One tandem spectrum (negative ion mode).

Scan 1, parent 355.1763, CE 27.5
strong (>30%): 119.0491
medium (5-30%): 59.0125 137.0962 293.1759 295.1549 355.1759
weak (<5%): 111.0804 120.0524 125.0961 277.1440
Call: The ion is C18H27O7-.

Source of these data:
Organism listed for the study: Morus alba
Mass spectrometer: Q Exactive
Data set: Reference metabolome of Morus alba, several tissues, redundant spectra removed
